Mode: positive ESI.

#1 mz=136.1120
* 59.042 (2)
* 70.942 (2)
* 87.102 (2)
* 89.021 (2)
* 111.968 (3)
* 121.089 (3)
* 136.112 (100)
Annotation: The ion is C9H14N+. Elutes at 6.0 min.

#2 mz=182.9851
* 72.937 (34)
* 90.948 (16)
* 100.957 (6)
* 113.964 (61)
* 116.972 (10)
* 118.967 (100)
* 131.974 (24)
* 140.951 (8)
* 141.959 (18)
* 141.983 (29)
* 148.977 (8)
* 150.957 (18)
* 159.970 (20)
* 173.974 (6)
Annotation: Likely inorganic or metal-containing ion. Elutes at 6.5 min.

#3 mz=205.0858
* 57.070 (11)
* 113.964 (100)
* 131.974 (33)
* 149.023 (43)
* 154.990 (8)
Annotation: The ion is C12H13O3+. A better scan would help confirm this. Some main peaks are unassigned, so the spectrum may be mixed. Elutes at 6.8 min.

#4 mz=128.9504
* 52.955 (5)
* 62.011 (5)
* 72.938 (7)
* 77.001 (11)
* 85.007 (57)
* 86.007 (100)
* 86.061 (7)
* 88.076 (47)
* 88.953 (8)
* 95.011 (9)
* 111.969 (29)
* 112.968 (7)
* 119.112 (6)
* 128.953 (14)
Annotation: Likely inorganic or metal-containing ion. A better scan would help confirm this. Elutes at 6.4 min.

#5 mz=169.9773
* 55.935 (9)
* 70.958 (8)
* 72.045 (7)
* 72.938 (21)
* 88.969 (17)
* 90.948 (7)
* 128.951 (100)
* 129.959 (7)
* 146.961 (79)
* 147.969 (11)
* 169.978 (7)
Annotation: Likely inorganic or metal-containing ion. Elutes at 6.9 min.

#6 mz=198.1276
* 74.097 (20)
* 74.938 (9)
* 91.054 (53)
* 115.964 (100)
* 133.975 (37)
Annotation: The ion is C14H16N+. Some main peaks are unassigned, so the spectrum may be mixed. Elutes at 6.8 min.

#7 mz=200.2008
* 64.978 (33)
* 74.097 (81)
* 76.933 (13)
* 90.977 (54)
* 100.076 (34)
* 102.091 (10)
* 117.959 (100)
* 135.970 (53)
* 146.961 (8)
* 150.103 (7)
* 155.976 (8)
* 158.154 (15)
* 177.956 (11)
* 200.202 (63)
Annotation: Likely formula C12H25NO ([M+H]+, ion C12H26NO+). Some main peaks are unassigned, so the spectrum may be mixed. Elutes at 6.0 min.

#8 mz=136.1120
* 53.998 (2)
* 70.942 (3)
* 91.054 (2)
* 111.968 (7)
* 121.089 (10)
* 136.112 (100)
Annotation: The ion is C9H14N+. Elutes at 6.5 min.

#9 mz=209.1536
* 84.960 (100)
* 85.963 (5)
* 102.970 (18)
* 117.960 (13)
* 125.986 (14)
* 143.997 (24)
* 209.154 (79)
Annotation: The ion is C13H21O2+. A better scan would help confirm this. Some main peaks are unassigned, so the spectrum may be mixed. Elutes at 6.2 min.

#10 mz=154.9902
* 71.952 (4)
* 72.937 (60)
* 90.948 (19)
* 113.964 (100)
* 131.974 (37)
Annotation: Likely inorganic or metal-containing ion. Elutes at 6.5 min.

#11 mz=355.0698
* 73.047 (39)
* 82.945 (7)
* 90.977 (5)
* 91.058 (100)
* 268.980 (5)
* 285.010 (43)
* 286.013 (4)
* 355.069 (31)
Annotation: Likely siloxane background ion. Elutes at 6.8 min.

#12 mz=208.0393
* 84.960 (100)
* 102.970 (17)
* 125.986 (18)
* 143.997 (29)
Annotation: Probably not a sample metabolite as such: calcium adduct ion, CaC7H10N3O2+. Elutes at 6.0 min.

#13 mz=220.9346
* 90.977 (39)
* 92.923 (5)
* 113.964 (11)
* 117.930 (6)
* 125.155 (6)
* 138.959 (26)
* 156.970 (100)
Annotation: Likely inorganic or metal-containing ion. Elutes at 6.8 min.

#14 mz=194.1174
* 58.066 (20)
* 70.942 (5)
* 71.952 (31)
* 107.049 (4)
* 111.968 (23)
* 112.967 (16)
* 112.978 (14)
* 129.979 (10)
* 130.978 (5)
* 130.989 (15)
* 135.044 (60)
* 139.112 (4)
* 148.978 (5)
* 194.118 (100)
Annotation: Likely formula C11H16NO2 ([M]+, ion C11H16NO2+). Elutes at 6.1 min.

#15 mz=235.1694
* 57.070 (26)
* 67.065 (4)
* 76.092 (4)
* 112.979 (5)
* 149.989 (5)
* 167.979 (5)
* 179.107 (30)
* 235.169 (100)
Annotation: Tentatively 3,5-Ditert-butyl-4-hydroxybenzaldehyde, CC(C)(C)c1cc(C=O)cc(C(C)(C)C)c1O or a related isomer (C15H22O2, [M+H]+). Elutes at 6.3 min.
Structure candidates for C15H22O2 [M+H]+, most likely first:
3,5-Ditert-butyl-4-hydroxybenzaldehyde, CC(C)(C)c1cc(C=O)cc(C(C)(C)C)c1O: 48%
3,5-Di-tert-butylsalicylaldehyde, CC(C)(C)c1cc(C=O)c(O)c(C(C)(C)C)c1: 12%
6-tert-butyl-2,2-dimethyl-3,4-dihydrochromen-7-ol, CC1(C)CCc2cc(C(C)(C)C)c(O)cc2O1: 4%
none of these: 36%
Annotated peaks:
235.169 = C15H23O2+ precursor
179.107 = C11H15O2+ loss of C4H8
57.070 = C4H9+

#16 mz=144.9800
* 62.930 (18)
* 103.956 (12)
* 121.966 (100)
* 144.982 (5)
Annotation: Likely inorganic or metal-containing ion. A better scan would help confirm this. Elutes at 7.0 min.

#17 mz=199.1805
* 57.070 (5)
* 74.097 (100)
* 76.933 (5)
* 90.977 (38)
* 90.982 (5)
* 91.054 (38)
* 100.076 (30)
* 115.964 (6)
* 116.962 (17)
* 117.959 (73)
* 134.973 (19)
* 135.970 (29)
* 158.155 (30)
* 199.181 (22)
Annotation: The ion is C11H23N2O+. A better scan would help confirm this. Elutes at 6.5 min.
Annotated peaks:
199.181 = C11H23N2O+ precursor
158.155 = C9H20NO+ loss of C2H3N
100.076 = C5H10NO+ loss of C6H13N
91.054 = C7H7+
74.097 = C4H12N+
57.070 = C4H9+

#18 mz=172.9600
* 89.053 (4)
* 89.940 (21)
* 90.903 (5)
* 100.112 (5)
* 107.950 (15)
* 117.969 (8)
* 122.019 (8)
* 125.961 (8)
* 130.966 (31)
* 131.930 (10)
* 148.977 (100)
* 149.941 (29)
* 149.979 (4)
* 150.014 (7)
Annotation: Likely inorganic or metal-containing ion. Elutes at 6.8 min.

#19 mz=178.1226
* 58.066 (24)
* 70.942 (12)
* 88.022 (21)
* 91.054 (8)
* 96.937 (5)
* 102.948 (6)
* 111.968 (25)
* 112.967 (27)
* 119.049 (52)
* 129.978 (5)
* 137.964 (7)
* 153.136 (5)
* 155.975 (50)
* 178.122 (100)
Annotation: Tentative composition C11H16NO+. Elutes at 6.0 min.

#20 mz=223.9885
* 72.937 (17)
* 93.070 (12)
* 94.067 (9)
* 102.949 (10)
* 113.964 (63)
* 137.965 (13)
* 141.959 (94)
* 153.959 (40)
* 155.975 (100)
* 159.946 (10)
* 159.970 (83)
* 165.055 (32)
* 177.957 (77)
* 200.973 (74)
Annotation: Likely inorganic or metal-containing ion. Elutes at 6.2 min.

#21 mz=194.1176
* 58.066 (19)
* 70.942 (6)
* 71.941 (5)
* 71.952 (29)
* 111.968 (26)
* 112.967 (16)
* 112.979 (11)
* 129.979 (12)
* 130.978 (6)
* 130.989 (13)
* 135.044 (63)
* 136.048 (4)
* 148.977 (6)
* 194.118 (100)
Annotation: Likely formula C11H16NO2 ([M]+, ion C11H16NO2+). Elutes at 6.6 min.

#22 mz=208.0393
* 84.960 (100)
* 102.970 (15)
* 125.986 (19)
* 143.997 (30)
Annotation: Probably not a sample metabolite as such: calcium adduct ion, CaC7H10N3O2+. Elutes at 6.5 min.

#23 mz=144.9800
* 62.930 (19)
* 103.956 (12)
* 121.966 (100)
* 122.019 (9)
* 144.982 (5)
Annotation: Likely inorganic or metal-containing ion. Elutes at 6.5 min.

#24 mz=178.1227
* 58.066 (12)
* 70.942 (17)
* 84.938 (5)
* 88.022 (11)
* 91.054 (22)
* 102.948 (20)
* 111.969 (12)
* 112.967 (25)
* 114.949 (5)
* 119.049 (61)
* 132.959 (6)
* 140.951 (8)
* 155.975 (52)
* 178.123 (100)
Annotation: The ion is C11H16NO+. Elutes at 6.5 min.

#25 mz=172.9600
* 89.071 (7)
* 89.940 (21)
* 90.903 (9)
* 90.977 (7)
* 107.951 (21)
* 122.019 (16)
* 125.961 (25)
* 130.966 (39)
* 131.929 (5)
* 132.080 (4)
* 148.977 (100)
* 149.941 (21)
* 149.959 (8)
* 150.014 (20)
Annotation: Likely inorganic or metal-containing ion. Elutes at 6.3 min.

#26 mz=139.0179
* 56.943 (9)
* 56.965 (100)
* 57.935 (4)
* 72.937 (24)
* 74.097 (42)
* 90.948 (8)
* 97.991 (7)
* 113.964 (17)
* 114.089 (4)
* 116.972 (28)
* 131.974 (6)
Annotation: Likely inorganic or metal-containing ion. Elutes at 6.4 min.

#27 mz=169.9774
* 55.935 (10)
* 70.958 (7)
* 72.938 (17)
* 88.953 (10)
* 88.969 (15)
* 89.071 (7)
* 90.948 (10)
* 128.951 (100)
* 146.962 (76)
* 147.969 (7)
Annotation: Likely inorganic or metal-containing ion. Elutes at 6.3 min.

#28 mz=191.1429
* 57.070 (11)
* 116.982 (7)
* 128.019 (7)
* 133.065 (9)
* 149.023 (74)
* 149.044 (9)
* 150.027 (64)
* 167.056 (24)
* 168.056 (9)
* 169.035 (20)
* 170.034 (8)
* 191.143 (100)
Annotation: Tentative composition C13H19O+. Another ion of the same compound would help confirm this. Some main peaks are unassigned, so the spectrum may be mixed. Elutes at 6.8 min.

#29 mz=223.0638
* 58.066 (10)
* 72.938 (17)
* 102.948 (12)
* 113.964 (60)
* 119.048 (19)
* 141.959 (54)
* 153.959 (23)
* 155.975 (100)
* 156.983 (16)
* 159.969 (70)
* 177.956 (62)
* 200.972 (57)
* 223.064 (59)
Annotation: Likely inorganic or metal-containing ion. Elutes at 6.8 min.

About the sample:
Acquired on: Q Exactive
Study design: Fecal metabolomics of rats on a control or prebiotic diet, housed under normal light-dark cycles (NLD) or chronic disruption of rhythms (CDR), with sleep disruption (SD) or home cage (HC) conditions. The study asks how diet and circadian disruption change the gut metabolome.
Sample: run type: blank
Project: ONR Primary - Rat - fecal
MassIVE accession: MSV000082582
